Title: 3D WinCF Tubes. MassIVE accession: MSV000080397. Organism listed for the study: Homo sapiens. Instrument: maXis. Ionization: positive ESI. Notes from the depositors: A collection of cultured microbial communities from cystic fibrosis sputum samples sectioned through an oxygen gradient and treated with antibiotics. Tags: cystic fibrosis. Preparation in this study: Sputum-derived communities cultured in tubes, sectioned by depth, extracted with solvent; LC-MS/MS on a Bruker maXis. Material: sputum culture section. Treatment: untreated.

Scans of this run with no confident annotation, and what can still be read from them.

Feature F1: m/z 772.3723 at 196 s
Top (> 60 %): m/z 358.1955
High (25–60 %): m/z 183.1484 [C10H19N2O+] / 211.1424 [C11H19N2O2+] / 286.1387 / 415.1880 / 772.3726 [precursor]
Mid (5–25 %): m/z 60.0701 / 87.0945 / 143.0816 [C6H11N2O2+] / 154.0733 / 166.0859 [C9H12NO2+] / 171.0775 / 199.1079 [C9H15N2O3+] / 206.9196 / 211.1010 / 218.1132 / 227.0724 / 245.0745 / 245.1422 / 261.1401 / 293.1179 / 316.1127 / 359.2017 / 373.1141 / 387.1982 / 391.9141 / 397.1695 / 399.1389 / 416.1775 / 512.2286 / 512.3457 / 557.2825 / 584.3263 / 597.3347 / 598.3200 / 754.3420
Best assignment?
C33H54N7O14+; most likely C33H53N7O14 as [M+H]+. No structure assigned. Class: Polypeptides. A better scan would help confirm this. (p = 0.87)

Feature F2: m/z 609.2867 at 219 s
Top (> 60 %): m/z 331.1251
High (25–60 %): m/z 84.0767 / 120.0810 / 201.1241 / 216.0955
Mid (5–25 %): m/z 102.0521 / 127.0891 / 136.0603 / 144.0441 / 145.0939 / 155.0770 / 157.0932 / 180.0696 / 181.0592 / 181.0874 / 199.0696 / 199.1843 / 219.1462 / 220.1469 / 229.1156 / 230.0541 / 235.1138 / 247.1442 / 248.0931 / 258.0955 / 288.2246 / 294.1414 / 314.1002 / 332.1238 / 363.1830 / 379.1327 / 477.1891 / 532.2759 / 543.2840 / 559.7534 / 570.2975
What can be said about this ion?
By mass alone: 120.0810 C8H10N+. Commonly read as 120.0810 (phenylalanine immonium), though other structures fit. No confident formula. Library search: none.

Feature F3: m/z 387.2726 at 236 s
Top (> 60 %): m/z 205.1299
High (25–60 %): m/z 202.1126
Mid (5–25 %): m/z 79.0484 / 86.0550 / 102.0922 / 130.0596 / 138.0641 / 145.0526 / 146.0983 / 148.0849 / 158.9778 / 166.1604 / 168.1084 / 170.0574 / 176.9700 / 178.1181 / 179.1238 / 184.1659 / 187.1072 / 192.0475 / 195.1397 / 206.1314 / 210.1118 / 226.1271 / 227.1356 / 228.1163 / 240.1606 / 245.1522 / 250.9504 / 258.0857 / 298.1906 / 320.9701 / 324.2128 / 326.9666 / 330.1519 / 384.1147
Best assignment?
The ion is C20H36N4NaO2+. A better scan would help confirm this.

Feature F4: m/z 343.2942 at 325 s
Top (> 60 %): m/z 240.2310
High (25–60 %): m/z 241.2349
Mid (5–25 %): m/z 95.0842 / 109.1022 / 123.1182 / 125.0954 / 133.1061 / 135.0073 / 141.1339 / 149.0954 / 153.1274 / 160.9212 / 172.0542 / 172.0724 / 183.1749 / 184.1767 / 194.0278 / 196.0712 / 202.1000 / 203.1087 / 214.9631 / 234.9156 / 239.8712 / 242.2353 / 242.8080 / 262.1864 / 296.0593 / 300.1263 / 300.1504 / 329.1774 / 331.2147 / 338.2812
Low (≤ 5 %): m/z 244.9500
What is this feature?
The ion is C19H39N2O3+.

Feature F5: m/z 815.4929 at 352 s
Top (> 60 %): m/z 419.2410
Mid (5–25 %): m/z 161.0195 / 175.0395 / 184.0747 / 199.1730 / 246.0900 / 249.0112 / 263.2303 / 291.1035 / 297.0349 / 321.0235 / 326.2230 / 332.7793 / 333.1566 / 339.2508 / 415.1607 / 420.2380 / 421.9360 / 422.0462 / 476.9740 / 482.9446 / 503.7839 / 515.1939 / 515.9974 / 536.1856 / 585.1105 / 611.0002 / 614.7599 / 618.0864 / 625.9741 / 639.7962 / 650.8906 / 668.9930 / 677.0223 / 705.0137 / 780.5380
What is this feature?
Best ion formula, uncertain: C44H72NaO12+.

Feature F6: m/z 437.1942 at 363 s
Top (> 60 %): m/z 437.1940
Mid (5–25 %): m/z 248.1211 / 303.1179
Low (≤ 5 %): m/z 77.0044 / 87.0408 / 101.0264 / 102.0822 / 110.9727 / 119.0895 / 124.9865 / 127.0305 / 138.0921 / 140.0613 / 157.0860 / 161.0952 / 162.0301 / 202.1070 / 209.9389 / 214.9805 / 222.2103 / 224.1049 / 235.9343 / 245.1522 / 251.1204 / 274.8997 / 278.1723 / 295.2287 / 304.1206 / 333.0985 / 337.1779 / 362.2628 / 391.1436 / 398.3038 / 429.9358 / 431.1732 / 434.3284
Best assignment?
Best ion formula, uncertain: C24H30NaO6+. A better scan would help confirm this.

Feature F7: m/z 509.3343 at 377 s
Top (> 60 %): m/z 184.0722
Mid (5–25 %): m/z 97.0991 / 100.1094 / 105.1131 / 113.0260 / 125.0910 / 149.1367 / 158.0117 / 158.0692 / 158.9301 / 185.0746 / 227.0607 / 263.1078 / 274.9294 / 277.1488 / 280.1585 / 285.1716 / 293.9492 / 302.7458 / 303.2060 [C16H32O3P+] / 303.2302 / 321.2087 / 326.8336 / 332.1776 / 337.2400 / 343.1281 / 346.2652 / 372.8036 / 377.1494 / 389.1490 / 389.8356 / 425.1556 / 428.2270 / 452.2108 / 467.0196 / 506.2855
Identity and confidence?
Best ion formula, uncertain: C24H50N2O7P+. A better scan would help confirm this. (p = 0.71).
Candidates for C24H49N2O7P [M+H]+, with the chance of each: 24% CCCCCCCCCCCCCCCC(=O)NC(COP(=O)([O-])OCC[N+](C)(C)C)C(=O)O; 76% not listed

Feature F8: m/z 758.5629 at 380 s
Top (> 60 %): m/z 184.0727
Mid (5–25 %): m/z 185.0814 [C9H13O4+] / 225.0491 / 280.3280 / 286.9937 / 308.7623 / 319.0389 / 320.0979 / 337.1047 / 383.9547 / 398.7916 / 419.9209 / 438.1977 / 469.1438 / 494.2276 / 502.3344 / 516.3130 / 525.1813 / 552.4960 [C34H66NO4+] / 559.0286 / 565.8691 / 568.1553 / 583.2842 / 587.0928 / 615.5433 [C37H76O4P+] / 617.5226 [C36H74O5P+] / 643.1185 / 643.3706 / 645.0204 / 671.4009 / 700.1603 / 723.1103 / 739.2408 / 750.1279 / 756.4130 / 758.5715 [precursor]
What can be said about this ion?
Likely the lipid PC 34:2 (C42H80NO8P, [M+H]+). A better scan would help confirm this. (p = 0.81)

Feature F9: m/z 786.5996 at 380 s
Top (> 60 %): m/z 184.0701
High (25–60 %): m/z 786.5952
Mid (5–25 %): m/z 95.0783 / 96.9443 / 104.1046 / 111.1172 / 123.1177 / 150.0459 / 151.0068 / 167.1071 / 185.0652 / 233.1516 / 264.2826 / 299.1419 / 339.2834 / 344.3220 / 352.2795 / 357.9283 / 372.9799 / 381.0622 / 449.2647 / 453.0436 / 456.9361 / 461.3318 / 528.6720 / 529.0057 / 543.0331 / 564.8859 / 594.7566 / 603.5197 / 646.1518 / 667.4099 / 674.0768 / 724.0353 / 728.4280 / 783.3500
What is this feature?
Best ion formula, uncertain: C44H85NO8P+.

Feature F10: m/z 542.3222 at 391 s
Top (> 60 %): m/z 184.0703 / 483.2492 [C23H41NaO7P+ loss of C3H9N]
High (25–60 %): m/z 104.1037 / 335.1490 / 484.2544
Mid (5–25 %): m/z 77.0341 / 86.0928 / 93.0405 / 95.0823 / 105.0674 / 105.1096 / 123.0804 [C8H11O+] / 123.1134 / 124.9977 / 133.0993 / 140.0614 / 145.1221 [C8H17O2+] / 146.9806 [C2H5NaO4P+] / 147.9810 / 149.0979 / 176.9886 / 185.0846 / 210.9743 / 213.1918 / 250.1544 / 263.1595 [C14H24NaO3+] / 301.1777 / 318.0459 / 337.2699 / 359.2664 [C18H41NaO3P+] / 416.8191 / 439.2244 / 485.2493 / 503.1863 / 526.3216 / 542.3207 [precursor]
Which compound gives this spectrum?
Likely the lipid LPC 18:2 (C26H50NO7P, [M+Na]+). (p = 0.76)

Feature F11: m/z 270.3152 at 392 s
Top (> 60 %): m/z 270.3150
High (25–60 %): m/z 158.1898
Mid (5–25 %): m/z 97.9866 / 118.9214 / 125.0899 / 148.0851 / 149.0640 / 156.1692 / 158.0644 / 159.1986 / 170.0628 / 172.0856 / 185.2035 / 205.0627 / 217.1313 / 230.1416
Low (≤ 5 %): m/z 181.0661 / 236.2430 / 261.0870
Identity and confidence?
Best ion formula, uncertain: C18H40N+.

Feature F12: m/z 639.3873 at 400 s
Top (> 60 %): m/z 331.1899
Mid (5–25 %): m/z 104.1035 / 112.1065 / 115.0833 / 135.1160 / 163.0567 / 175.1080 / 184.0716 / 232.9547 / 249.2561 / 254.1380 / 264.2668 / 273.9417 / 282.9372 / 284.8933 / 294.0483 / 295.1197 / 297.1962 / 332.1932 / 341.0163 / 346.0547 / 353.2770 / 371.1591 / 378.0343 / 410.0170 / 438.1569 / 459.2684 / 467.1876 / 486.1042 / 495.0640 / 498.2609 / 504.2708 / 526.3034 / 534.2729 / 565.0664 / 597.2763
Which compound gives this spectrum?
Best ion formula, uncertain: C36H56NaO8+.

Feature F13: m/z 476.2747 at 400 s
Top (> 60 %): m/z 313.2738 [C19H37O3+] / 433.2323 [C19H39NaO7P+ loss of C2H5N]
High (25–60 %): m/z 195.0036
Mid (5–25 %): m/z 75.0269 / 103.0729 / 104.1047 / 109.0981 / 120.9627 / 150.0510 / 151.9735 [C2H3NO5P+] / 161.1029 / 168.0366 / 192.9551 / 197.0718 / 216.0926 / 235.0498 / 239.2362 [C16H31O+] / 242.0591 / 276.8050 / 290.9385 / 314.2778 / 321.1377 / 323.2472 / 335.2610 / 353.2635 [C19H38NaO4+] / 354.2712 / 387.1638 / 390.1735 / 393.3898 / 401.6675 / 403.1988 / 415.2219 [C19H37NaO6P+ loss of C2H7NO] / 416.2307 / 434.2345 / 435.2517 [C21H40O7P+ loss of H4NNa] / 449.1938
Best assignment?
Likely the lipid LPE 16:0 (C21H44NO7P, [M+Na]+). (p = 0.81)

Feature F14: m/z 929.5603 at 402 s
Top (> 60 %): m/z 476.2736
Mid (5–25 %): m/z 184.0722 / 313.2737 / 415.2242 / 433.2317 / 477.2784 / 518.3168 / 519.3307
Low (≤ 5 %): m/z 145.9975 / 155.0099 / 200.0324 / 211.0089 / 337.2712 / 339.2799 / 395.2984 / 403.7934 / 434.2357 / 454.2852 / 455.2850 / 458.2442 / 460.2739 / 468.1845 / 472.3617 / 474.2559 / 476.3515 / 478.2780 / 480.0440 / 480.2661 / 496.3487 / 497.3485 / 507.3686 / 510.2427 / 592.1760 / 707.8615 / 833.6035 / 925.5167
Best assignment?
Best ion formula, uncertain: C42H88N2NaO14P2+. (p = 0.60)

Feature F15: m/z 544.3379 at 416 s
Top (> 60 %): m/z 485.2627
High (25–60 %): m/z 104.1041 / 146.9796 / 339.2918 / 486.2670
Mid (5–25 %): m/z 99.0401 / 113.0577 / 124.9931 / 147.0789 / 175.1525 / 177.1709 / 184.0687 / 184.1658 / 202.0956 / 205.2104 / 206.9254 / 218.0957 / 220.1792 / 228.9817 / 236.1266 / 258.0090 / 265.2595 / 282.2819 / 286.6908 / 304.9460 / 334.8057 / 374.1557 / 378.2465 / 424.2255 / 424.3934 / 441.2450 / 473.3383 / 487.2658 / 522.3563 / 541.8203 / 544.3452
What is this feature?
A weak lead: LPC 18:1, C26H52NO7P, [M+Na]+.

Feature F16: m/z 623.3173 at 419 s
Top (> 60 %): m/z 283.0194
High (25–60 %): m/z 341.3036 [C21H41O3+]
Mid (5–25 %): m/z 89.0573 / 135.0397 / 166.0888 / 182.0732 / 198.0582 / 203.0493 / 205.1196 [C11H18NaO2+] / 208.0051 / 219.0982 / 221.1066 / 265.0138 / 268.2695 / 271.1260 / 284.0229 / 285.0195 / 285.2747 / 287.9514 / 342.3157 / 346.3394 / 349.1939 / 351.2697 [C25H35O+] / 352.3174 / 353.1499 / 357.0532 [C9H19NaO11P+] / 363.2930 / 371.2817 / 372.7962 / 449.1896 [C18H35NaO9P+] / 492.7005 / 512.0093 / 526.2578 / 608.3502 / 621.3331 / 623.3201 [precursor]
What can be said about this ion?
Likely the lipid PI O-18:0 (C27H53O12P, [M+Na]+). (p = 0.74)
